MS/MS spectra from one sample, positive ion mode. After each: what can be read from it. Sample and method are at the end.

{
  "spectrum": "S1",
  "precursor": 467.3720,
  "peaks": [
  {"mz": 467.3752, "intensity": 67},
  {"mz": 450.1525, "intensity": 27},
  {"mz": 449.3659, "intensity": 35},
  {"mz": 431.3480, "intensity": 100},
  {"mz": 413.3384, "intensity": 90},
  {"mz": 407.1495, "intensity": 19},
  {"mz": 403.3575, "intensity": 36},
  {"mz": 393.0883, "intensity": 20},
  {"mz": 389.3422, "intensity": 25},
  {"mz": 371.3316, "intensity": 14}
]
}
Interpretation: Ion formula probably C28H51O5+. This scan alone may not settle the call. Retention 1.0 min.

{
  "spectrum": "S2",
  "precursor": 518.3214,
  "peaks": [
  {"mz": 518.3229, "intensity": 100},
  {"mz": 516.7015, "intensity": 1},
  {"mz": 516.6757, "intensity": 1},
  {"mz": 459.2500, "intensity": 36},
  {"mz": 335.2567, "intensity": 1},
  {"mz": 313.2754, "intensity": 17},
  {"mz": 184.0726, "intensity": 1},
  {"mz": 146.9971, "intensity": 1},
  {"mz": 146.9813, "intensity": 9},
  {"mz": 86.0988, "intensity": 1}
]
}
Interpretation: A weak lead: LPC 16:0, C24H50NO7P, [M+Na]+. Retention 1.5 min.
Peak formulas, by exact mass: 146.9813 C2H5NaO4P+; 313.2754 C19H37O3+; 459.2500 C21H41NaO7P+ (loss of C3H9N); 518.3229 C24H50NNaO7P+ precursor

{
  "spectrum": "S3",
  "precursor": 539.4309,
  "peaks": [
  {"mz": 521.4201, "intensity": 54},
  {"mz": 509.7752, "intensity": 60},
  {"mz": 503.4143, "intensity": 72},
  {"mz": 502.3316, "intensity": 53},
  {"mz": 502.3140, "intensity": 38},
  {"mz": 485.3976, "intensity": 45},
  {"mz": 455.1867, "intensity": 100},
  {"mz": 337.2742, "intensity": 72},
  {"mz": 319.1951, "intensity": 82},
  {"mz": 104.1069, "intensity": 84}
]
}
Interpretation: Mass differences fit H2O to 521.4201. Low-mass fragments fit 104.1069 C5H14NO+. Retention 1.3 min.

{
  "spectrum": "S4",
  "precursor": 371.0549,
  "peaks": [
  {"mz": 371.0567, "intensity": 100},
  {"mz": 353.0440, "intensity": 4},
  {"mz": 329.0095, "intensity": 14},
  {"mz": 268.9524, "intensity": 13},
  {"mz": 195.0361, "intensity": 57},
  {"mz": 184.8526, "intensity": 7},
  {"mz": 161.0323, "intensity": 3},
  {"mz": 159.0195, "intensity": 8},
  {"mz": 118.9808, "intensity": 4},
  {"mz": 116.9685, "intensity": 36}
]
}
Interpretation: Reads as metal adduct ion. Retention 1.2 min.

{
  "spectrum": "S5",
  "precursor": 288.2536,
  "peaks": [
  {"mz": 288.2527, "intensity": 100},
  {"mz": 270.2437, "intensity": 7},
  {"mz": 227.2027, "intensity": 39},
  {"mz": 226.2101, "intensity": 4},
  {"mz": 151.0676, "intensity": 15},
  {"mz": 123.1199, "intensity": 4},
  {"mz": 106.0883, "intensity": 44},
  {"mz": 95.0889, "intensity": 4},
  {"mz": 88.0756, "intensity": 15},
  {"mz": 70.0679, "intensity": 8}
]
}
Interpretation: Ion formula C16H34NO3+; adduct and structure open. This scan alone may not settle the call. Retention 1.0 min.

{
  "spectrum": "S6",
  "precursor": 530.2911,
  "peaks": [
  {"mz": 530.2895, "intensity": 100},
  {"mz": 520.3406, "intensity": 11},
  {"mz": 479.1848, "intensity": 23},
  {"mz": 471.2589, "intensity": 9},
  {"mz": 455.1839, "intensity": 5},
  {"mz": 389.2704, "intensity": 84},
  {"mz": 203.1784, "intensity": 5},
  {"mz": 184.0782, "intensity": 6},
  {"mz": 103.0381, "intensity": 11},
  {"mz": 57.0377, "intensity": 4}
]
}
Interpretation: Ion formula probably C26H45NO8P+. Another ion of the same compound would help confirm this. Retention 1.4 min.
Peak formulas, by exact mass: 389.2704 C24H37O4+; 530.2895 C26H45NO8P+ precursor

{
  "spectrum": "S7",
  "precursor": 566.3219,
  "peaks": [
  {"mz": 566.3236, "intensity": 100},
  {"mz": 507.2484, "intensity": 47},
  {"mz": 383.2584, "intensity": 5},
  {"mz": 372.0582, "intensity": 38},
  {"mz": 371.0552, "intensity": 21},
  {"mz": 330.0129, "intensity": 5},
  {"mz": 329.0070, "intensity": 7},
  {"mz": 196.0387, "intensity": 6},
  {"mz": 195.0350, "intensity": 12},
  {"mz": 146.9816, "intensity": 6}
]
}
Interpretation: Likely formula C28H50NO7P ([M+Na]+, ion C28H50NNaO7P+). Retention 1.2 min.

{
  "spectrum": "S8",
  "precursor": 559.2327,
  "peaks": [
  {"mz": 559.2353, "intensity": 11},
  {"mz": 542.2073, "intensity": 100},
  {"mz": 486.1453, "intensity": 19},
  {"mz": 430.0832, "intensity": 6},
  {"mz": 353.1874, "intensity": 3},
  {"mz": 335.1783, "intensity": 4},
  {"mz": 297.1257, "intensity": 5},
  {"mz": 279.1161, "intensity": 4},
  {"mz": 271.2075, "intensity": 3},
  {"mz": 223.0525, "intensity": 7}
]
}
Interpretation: Mass differences fit NH3 to 542.2073. Candidate ion formulas, none certain: C32H32N4NaO4+ (score 0.28, explains 94%); C28H36ClN4O6+ (score 0.13, explains 97%). Retention 1.4 min.

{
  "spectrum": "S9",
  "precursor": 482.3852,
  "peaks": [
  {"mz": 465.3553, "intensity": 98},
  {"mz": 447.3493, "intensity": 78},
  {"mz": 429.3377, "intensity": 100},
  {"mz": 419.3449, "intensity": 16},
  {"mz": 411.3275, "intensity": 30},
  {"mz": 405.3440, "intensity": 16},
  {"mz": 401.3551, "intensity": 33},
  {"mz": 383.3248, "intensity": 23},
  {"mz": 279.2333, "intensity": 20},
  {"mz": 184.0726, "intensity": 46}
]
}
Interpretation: Mass differences fit H2O + NH3 to 447.3493. Retention 1.1 min.

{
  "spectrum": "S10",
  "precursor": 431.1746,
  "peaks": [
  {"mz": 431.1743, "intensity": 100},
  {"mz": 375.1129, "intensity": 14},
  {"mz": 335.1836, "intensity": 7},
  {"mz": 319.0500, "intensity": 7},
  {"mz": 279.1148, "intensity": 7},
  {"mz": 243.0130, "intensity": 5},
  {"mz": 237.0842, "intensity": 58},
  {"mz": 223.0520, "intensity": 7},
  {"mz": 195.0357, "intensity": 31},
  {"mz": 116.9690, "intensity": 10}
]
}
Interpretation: Mass differences fit C4H8 to 375.1129. Retention 1.4 min.

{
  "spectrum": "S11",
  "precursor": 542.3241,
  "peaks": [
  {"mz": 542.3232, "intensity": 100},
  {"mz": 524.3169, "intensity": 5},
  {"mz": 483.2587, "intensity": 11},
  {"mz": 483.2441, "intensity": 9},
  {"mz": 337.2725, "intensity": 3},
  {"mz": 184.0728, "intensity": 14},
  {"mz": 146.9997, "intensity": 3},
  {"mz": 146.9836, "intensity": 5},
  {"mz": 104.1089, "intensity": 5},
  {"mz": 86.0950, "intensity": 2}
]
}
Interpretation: Ion formula C28H49NO7P+; adduct and structure open. This scan alone may not settle the call. Retention 1.1 min.

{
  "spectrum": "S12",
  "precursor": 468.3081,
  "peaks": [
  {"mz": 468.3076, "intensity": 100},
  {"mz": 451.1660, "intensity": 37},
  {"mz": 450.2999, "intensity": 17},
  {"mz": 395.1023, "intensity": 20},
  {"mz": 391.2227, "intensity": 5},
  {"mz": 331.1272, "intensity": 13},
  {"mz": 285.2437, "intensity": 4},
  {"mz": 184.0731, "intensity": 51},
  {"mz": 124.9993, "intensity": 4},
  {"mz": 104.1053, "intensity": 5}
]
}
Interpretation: Ion formula C22H47NO7P+; adduct and structure open. Retention 1.0 min.

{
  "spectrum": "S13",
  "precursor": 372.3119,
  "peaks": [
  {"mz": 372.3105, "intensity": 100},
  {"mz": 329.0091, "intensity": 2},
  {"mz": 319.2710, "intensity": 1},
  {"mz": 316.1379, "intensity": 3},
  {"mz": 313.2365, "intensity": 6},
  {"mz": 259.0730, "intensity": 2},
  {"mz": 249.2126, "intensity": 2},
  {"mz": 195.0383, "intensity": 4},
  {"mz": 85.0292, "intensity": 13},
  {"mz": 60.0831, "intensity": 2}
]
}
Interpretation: Ion formula C21H42NO4+; adduct and structure open. Retention 1.0 min.

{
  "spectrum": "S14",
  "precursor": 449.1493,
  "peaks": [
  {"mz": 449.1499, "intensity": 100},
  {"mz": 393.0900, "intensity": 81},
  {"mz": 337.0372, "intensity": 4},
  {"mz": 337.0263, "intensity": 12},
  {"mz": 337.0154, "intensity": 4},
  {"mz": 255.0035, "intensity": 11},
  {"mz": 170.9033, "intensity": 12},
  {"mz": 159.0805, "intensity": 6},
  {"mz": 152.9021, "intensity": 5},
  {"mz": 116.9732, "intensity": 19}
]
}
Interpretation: Ion formula probably C19H31O8P2+. This scan alone may not settle the call. Retention 1.0 min.

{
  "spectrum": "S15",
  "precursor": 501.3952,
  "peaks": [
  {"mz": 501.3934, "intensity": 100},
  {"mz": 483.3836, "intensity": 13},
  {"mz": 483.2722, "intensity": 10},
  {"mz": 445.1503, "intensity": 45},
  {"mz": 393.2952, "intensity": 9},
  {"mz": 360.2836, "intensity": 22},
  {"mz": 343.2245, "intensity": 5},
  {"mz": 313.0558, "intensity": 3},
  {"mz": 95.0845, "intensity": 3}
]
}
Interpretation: Ion formula probably C32H53O4+. This scan alone may not settle the call. Retention 1.1 min.

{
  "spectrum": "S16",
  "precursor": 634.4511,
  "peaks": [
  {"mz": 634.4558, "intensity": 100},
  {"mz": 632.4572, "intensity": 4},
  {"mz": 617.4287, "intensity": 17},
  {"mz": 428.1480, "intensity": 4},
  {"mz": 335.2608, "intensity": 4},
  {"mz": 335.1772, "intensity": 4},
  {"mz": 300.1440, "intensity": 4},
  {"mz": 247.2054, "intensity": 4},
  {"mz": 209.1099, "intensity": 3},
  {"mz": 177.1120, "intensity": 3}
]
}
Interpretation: Ion formula probably C33H64NO10+. Retention 1.3 min.
Peak formulas, by exact mass: 177.1120 C8H17O4+; 247.2054 C17H27O+; 300.1440 C14H22NO6+; 335.2608 C21H35O3+; 617.4287 C33H61O10+ (loss of NH3); 634.4558 C33H64NO10+ precursor

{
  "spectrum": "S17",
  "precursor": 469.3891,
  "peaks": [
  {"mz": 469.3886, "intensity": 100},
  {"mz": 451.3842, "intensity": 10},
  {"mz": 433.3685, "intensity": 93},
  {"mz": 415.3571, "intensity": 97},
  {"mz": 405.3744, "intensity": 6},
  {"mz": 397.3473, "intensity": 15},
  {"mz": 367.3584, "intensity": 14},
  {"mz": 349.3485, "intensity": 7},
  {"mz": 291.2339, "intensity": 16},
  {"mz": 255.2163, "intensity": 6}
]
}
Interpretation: Likely formula C28H52O5 ([M+H]+, ion C28H53O5+). Retention 1.5 min.
Peak formulas, by exact mass: 349.3485 C24H45O+; 367.3584 C24H47O2+; 397.3473 C28H45O+ (loss of H8O4); 405.3744 C27H49O2+ (loss of CH2O2 + H2O); 415.3571 C28H47O2+ (loss of 3 H2O); 433.3685 C28H49O3+ (loss of 2 H2O); 469.3886 C28H53O5+ precursor

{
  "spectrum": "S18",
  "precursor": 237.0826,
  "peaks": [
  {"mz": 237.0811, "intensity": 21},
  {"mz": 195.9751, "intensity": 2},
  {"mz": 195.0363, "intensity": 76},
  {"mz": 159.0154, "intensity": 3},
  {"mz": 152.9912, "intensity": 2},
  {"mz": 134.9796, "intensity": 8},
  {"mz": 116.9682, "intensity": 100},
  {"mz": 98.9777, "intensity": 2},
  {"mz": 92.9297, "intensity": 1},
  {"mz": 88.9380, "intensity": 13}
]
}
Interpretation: Reads as calcium adduct ion (CaC8H21O3S+). Retention 1.3 min.

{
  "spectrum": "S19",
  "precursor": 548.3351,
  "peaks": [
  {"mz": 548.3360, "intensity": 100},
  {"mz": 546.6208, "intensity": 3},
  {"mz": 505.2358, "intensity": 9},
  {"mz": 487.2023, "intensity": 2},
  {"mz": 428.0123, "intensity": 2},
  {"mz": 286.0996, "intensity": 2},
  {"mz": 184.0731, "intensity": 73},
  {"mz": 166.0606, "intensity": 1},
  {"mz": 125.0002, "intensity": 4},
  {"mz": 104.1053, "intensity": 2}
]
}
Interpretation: Ion formula probably C27H51NO8P+. Retention 1.3 min.
Peak formulas, by exact mass: 125.0002 C2H6O4P+; 184.0731 C5H15NO4P+; 548.3360 C27H51NO8P+ precursor

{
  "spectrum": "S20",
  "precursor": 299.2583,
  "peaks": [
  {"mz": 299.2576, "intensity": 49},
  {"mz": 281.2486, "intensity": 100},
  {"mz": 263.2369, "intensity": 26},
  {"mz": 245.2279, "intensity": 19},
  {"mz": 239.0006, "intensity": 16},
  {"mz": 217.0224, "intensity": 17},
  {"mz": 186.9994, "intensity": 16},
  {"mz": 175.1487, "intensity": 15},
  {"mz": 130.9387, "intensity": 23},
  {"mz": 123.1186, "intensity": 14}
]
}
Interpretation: Likely formula C18H34O3 ([M+H]+, ion C18H35O3+). This scan alone may not settle the call. Retention 1.0 min.
Peak formulas, by exact mass: 245.2279 C18H29+ (loss of 3 H2O); 263.2369 C18H31O+ (loss of 2 H2O); 281.2486 C18H33O2+ (loss of H2O); 299.2576 C18H35O3+ precursor
Possible structures (probability): 6% 10-Oxooctadecanoic acid, CCCCCCCCC(=O)CCCCCCCCC(=O)O as [M+H]+; 3% 12-Oxooctadecanoic acid, CCCCCCC(=O)CCCCCCCCCCC(=O)O as [M+H]+; 3% 9,10-Dihydroxystearic acid, CCCCCCCCC(O)C(O)CCCCCCCC(=O)O as [M+H-H2O]+; 88% none of these

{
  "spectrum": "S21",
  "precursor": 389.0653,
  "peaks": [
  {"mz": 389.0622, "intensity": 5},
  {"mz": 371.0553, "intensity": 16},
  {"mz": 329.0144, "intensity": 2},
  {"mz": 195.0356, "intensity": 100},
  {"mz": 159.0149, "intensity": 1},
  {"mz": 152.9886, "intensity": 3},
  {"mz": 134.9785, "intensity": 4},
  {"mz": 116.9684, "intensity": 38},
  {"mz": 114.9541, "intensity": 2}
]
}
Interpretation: Possibly a dimer of the ion at 195.0356. Mass differences fit H2O to 371.0553. Retention 1.0 min.

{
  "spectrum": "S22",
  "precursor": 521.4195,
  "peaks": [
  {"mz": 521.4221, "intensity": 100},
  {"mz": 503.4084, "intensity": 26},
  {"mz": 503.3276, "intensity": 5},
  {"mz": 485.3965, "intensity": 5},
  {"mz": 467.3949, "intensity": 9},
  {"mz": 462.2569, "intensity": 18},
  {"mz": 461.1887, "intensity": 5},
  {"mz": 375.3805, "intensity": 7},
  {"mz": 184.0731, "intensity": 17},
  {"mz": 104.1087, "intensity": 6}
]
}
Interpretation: Mass differences fit H2O to 503.4084. Retention 1.6 min.

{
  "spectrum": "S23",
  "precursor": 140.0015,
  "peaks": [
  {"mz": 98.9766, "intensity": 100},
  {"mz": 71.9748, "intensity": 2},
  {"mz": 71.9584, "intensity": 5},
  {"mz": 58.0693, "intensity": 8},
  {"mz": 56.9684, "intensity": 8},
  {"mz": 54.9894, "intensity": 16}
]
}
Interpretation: Reads as inorganic or metal-containing ion. Retention 1.1 min.

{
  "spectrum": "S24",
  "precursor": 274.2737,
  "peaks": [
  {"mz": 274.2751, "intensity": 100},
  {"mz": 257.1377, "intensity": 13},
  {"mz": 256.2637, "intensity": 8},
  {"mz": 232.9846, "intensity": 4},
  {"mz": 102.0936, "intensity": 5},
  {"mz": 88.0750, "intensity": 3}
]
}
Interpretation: Ion formula C16H36NO2+; adduct and structure open. Retention 1.1 min.

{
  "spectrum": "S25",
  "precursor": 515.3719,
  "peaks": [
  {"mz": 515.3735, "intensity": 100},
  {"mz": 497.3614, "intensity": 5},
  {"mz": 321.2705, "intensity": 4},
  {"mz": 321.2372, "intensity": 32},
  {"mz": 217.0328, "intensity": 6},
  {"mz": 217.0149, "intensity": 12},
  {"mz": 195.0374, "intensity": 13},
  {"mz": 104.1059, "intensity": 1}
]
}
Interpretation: Ion formula probably C30H52NaO5+. Another ion of the same compound would help confirm this. Retention 1.0 min.

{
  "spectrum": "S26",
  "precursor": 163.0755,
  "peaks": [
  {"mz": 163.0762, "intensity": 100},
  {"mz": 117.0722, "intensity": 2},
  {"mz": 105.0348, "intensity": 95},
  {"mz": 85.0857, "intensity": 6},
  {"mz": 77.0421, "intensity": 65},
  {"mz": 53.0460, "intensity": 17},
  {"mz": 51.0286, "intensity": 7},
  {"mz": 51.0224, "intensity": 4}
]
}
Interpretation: Likely formula C10H10O2 ([M+H]+, ion C10H11O2+). This scan alone may not settle the call. Retention 0.9 min.
Peak formulas, by exact mass: 105.0348 C7H5O+ (loss of C3H6O); 163.0762 C10H11O2+ precursor
Possible structures for C10H10O2 [M+H]+ (probability): 19% 1-(7-methoxycyclohepta-1,3,4,6-tetraen-1-yl)ethanone, COC1=CC=C=CC=C1C(C)=O; 13% [6-(2-methoxyethenyl)cyclohexa-2,4-dien-1-ylidene]methanone, COC=CC1C=CC=CC1=C=O; 13% Benzoylacetone, CC(=O)CC(=O)c1ccccc1; 5% Allyl benzoate, C=CCOC(=O)c1ccccc1; 50% none of these

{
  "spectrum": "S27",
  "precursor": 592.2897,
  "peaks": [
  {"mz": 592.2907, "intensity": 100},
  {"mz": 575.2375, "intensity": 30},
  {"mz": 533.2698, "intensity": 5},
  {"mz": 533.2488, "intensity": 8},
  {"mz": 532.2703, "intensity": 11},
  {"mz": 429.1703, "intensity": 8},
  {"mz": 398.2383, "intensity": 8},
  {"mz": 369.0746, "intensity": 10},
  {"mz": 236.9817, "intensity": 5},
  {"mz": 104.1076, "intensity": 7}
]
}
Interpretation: Mass differences fit C2H4O2 to 532.2703. Low-mass fragments fit 104.1076 C5H14NO+. Retention 1.2 min.

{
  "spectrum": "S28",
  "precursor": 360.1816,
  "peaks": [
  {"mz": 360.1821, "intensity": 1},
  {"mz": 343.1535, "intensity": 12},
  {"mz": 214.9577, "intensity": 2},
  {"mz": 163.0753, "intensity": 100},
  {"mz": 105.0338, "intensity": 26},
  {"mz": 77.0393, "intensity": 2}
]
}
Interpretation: [M+NH4]+ of C20H22O5; a weak lead is Di(propylene glycol) dibenzoate, CC(COCC(C)OC(=O)c1ccccc1)OC(=O)c1ccccc1 or something close to it. Retention 1.0 min.
Peak formulas, by exact mass: 105.0338 C7H5O+; 163.0753 C10H11O2+; 343.1535 C20H23O5+ (loss of NH3); 360.1821 C20H26NO5+ precursor
Possible structures for C20H22O5 [M+NH4]+ (probability): 40% Di(propylene glycol) dibenzoate, CC(COCC(C)OC(=O)c1ccccc1)OC(=O)c1ccccc1; 8% 3-(3-benzoyloxypropoxy)propyl benzoate, O=C(OCCCOCCCOC(=O)c1ccccc1)c1ccccc1; 4% 2-(2-benzoyloxypropoxy)propyl benzoate, CC(COC(=O)c1ccccc1)OCC(C)OC(=O)c1ccccc1; 3% 2-(1-benzoyloxypropan-2-yloxy)propyl benzoate, CC(COC(=O)c1ccccc1)OC(C)COC(=O)c1ccccc1; 45% none of these

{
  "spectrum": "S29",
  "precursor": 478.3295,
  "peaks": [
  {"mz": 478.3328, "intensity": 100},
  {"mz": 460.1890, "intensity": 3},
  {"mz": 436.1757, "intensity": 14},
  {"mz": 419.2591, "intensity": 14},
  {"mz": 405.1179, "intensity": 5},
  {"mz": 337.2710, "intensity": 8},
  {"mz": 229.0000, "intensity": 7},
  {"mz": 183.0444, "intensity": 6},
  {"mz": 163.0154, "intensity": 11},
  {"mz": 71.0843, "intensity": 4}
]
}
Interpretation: Ion formula probably C24H49NO6P+. This scan alone may not settle the call. Retention 1.6 min.

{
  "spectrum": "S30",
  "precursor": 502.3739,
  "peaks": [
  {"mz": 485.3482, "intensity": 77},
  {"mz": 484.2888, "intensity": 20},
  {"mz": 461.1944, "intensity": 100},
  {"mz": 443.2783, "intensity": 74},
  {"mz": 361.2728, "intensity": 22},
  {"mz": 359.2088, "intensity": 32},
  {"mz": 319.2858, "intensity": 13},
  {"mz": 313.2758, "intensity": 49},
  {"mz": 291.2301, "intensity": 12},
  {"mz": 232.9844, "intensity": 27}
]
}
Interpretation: Ion formula probably C27H52NO7+. Retention 1.5 min.

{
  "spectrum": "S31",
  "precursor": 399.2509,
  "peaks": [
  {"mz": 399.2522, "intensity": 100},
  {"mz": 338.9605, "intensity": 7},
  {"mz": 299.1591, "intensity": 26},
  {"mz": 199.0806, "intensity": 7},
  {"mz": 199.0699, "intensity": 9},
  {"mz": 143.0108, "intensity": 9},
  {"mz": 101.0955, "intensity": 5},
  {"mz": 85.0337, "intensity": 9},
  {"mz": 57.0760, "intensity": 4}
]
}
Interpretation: Ion formula C18H40O7P+; adduct and structure open. This scan alone may not settle the call. Retention 1.2 min.

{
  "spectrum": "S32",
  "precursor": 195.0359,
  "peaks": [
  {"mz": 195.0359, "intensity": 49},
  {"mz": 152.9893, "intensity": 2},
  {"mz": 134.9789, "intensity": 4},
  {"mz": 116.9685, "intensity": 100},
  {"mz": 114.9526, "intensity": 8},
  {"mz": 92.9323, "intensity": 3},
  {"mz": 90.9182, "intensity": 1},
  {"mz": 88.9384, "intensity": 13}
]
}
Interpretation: Reads as inorganic or metal-containing ion. Retention 1.1 min.

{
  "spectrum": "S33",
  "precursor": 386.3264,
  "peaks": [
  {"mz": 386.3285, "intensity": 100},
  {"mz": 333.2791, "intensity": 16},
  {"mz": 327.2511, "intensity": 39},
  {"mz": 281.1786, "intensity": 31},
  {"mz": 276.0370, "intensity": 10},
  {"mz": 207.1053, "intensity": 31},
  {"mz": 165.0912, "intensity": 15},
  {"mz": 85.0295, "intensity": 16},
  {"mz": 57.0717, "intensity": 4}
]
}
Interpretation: Ion formula probably C22H44NO4+. Retention 1.2 min.

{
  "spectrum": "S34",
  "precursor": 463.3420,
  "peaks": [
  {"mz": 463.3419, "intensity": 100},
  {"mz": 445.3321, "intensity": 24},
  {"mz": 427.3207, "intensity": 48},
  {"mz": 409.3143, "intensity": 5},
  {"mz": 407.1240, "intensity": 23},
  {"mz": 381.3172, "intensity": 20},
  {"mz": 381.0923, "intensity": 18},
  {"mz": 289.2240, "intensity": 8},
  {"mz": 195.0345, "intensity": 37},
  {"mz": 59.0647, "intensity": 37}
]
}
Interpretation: Ion formula probably C28H47O5+. Retention 0.9 min.

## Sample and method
Species named by the depositors: Homo sapiens/Rattus norvegicus
Sample metadata: method: QTOF positive mode
Dataset: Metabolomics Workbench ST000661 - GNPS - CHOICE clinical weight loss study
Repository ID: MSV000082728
